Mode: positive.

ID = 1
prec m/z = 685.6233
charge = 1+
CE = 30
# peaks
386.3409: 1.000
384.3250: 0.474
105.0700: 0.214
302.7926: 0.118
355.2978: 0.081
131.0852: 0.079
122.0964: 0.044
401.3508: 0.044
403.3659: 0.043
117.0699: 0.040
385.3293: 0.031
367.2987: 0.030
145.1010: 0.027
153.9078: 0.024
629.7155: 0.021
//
Tentative composition C44H81N2O3+. Retention time: 24.5 min.

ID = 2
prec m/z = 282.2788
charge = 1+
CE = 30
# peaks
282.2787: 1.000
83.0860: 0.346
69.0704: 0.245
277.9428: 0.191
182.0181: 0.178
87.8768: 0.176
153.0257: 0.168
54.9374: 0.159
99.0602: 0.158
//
Composition C18H36NO+; not identified further. Retention time: 24.5 min.

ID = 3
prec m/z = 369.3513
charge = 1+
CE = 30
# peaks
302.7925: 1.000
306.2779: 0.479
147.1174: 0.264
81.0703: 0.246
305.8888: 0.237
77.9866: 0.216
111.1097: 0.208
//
Composition C27H45+; not identified further. This scan alone may not settle the call. Much of the strong signal is not assigned to this ion. Retention time: 24.5 min.

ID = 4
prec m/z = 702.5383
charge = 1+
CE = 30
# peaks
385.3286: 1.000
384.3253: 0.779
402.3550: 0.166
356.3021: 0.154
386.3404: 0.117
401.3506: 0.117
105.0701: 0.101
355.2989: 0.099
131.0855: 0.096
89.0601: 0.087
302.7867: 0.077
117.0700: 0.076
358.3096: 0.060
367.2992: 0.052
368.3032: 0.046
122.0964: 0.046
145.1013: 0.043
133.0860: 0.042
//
No formula scored well. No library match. The spectrum may be mixed. Retention time: 24.5 min.

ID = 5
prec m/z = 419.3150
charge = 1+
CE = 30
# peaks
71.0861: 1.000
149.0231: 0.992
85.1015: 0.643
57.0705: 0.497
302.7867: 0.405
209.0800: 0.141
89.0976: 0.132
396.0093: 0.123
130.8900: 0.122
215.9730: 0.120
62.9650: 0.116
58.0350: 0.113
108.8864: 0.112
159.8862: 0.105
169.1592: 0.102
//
No formula scored well. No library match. Retention time: 24.5 min.

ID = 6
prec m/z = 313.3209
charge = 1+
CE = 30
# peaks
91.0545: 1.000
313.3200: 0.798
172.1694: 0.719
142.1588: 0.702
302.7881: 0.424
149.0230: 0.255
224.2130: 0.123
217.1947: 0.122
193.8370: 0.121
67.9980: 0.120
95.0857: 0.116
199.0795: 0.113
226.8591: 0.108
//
No formula scored well. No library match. The spectrum may be mixed. Retention time: 24.5 min.

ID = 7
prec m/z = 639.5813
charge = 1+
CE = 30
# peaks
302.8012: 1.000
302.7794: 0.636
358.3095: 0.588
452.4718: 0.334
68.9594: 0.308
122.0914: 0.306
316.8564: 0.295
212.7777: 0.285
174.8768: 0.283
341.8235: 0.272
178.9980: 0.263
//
Likely inorganic or metal-containing ion. (p = 0.65). Retention time: 24.5 min.

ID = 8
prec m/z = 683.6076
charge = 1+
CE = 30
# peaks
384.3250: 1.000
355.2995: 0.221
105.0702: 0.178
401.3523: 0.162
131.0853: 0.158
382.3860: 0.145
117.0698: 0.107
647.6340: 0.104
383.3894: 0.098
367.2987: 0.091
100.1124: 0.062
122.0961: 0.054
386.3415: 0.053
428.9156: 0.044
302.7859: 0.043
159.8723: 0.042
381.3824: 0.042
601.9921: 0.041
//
Losses from the precursor: HCl to 647.6340. Candidate ion formulas, none certain: C42H84O4P+, score 0.11. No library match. Retention time: 24.5 min.

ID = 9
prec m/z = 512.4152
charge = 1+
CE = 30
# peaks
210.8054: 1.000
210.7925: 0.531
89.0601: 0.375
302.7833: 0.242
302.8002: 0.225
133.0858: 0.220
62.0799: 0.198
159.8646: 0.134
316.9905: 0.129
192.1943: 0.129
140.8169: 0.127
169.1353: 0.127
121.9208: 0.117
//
No formula scored well. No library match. Retention time: 24.5 min.

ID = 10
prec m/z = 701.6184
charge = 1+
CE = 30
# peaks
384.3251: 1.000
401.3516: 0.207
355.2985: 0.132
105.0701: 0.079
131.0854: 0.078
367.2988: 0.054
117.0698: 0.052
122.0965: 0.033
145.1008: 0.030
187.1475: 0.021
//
Tentative composition C44H81N2O4+. (p = 0.67). Retention time: 24.6 min.
Peaks:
- 131.0854 C10H11+
- 117.0698 C9H9+
- 105.0701 C8H9+
Candidates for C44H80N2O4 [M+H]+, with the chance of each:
- CCCCCCC(O)CCCCCCCCCCC(=O)NCc1cccc(CNC(=O)CCCCCCCCCCC(O)CCCCCC)c1: 51%
- other: 49%

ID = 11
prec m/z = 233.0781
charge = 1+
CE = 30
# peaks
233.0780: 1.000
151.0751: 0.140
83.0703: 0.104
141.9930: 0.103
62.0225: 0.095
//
Composition C11H14NaO4+; not identified further. Another ion of the same compound would help confirm this. Retention time: 24.6 min.

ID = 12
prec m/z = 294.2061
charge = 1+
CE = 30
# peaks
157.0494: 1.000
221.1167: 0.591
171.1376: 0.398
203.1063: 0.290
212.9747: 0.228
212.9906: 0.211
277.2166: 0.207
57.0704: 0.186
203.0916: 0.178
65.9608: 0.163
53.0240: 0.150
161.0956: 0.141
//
Tentative composition C17H28NO3+. The call may need more than this one scan. Much of the strong signal is not assigned to this ion. The spectrum may be mixed. Retention time: 24.6 min.

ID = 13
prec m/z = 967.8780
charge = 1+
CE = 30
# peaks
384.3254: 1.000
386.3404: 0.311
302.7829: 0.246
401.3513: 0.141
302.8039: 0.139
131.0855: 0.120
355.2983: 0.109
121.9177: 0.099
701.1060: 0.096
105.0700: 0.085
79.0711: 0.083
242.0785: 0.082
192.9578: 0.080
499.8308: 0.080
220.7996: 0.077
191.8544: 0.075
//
No formula scored well. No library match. Retention time: 24.6 min.

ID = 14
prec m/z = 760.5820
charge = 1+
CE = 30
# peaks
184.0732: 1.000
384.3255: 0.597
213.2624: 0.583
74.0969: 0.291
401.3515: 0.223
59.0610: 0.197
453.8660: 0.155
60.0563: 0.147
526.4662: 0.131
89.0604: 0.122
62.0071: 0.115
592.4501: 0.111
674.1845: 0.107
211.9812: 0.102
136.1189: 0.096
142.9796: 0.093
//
No formula scored well. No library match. The spectrum may be mixed. Retention time: 24.6 min.

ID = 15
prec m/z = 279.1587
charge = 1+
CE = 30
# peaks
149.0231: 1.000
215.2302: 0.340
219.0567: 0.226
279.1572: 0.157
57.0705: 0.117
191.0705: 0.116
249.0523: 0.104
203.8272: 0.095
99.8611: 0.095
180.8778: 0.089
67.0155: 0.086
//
Composition C16H23O4+; not identified further. Likely class: Benzene and substituted derivatives. This scan alone may not settle the call. (p = 0.97) The spectrum may be mixed. Retention time: 24.6 min.
Peaks:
- 279.1572 C16H23O4+ precursor
- 191.0705 C11H11O3+
- 149.0231 C8H5O3+
- 57.0705 C4H9+
Candidates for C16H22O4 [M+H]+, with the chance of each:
- Octyl hydrogen phthalate, CCCCCCCCOC(=O)c1ccccc1C(=O)O: 11%
- Diisobutyl phthalate, CC(C)COC(=O)c1ccccc1C(=O)OCC(C)C: 4%
- Dibutyl phthalate, CCCCOC(=O)c1ccccc1C(=O)OCCCC: 3%
- other: 82%

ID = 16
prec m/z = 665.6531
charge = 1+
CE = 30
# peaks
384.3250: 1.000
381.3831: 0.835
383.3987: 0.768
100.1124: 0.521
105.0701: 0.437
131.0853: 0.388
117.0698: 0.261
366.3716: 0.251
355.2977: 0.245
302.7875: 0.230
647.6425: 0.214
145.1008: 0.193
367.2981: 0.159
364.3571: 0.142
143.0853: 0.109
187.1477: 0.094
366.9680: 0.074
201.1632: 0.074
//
Likely formula C42H84N2O3 ([M+H]+, ion C42H85N2O3+). The spectrum may be mixed. Retention time: 24.6 min.

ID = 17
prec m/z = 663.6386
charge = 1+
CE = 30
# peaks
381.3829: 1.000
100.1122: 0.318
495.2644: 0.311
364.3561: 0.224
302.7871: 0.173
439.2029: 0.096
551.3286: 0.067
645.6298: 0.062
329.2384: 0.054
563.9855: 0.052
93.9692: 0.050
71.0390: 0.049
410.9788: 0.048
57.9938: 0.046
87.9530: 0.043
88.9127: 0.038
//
Composition C42H83N2O3+; not identified further. Another ion of the same compound would help confirm this. The spectrum may be mixed. Retention time: 24.6 min.

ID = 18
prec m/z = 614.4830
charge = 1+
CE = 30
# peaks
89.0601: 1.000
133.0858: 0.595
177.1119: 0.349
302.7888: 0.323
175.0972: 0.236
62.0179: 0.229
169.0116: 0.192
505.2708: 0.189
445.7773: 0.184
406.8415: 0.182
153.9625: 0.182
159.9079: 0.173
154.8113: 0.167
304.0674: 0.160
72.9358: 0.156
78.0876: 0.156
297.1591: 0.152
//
Likely formula C31H64O10 ([M+NH4]+, ion C31H68NO10+). Retention time: 24.6 min.

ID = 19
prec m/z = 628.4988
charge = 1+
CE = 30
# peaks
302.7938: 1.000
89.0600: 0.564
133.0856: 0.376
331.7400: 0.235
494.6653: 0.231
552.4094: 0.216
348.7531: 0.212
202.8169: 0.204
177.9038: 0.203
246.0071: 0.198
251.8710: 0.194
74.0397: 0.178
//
Tentative composition C32H70NO10+. Much of the strong signal is not assigned to this ion. Retention time: 24.6 min.

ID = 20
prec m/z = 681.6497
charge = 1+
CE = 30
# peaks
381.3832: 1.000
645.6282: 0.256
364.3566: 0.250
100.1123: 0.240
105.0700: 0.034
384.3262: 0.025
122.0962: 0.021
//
Composition C42H85N2O4+; not identified further. Retention time: 24.6 min.

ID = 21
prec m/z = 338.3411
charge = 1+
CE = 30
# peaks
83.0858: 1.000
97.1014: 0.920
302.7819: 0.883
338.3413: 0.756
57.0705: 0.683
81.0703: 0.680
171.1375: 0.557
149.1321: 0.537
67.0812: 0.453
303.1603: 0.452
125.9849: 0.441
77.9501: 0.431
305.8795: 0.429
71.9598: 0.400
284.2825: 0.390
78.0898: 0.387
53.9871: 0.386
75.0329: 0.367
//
Composition C22H44NO+; not identified further. This scan alone may not settle the call. Much of the strong signal is not assigned to this ion. Retention time: 24.6 min.

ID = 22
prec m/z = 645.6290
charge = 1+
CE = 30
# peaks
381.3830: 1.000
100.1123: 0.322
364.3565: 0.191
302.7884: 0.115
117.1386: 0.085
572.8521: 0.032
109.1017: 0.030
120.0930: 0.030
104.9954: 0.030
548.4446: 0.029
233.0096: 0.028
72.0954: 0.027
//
Composition C42H81N2O2+; not identified further. Retention time: 24.6 min.

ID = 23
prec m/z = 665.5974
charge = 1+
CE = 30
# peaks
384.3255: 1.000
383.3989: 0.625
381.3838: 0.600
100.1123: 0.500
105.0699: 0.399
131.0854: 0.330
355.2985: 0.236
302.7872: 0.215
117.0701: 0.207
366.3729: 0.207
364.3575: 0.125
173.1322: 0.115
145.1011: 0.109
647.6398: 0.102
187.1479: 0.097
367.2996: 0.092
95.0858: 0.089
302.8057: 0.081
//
No formula scored well. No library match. Retention time: 24.6 min.

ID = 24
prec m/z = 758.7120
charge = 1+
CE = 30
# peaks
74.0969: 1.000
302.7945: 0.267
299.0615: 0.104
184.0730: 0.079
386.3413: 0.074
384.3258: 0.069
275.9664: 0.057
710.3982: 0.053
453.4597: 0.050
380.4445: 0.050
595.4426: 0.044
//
Candidate ion formulas, none certain: C48H92N3O3+, score 0.20. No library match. Retention time: 24.6 min.

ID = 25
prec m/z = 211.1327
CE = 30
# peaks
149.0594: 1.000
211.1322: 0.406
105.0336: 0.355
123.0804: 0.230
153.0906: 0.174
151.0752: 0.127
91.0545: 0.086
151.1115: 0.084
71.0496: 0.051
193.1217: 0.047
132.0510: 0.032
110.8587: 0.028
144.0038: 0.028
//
Likely formula C12H18O3 ([M+H]+, ion C12H19O3+). (p = 0.89) The spectrum may be mixed. Retention time: 24.6 min.
Peaks:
- 211.1322 C12H19O3+ precursor
- 193.1217 C12H17O2+
- 153.0906 C9H13O2+
- 151.1115 C10H15O+
- 151.0752 C9H11O2+
- 149.0594 C9H9O2+
- 123.0804 C8H11O+
- 105.0336 C7H5O+
- 91.0545 C7H7+
- 71.0496 C4H7O+

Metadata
Acquired on: Thermo Q Exactive HF-X Orbitrap
Sample metadata: method: data-dependent MS2, positive mode; run type: pooled QC; chromatography: Reversed phase; Thermo Accucore C30 (150 x 2.1mm,2.6um); material: Hep3B Cells
Project: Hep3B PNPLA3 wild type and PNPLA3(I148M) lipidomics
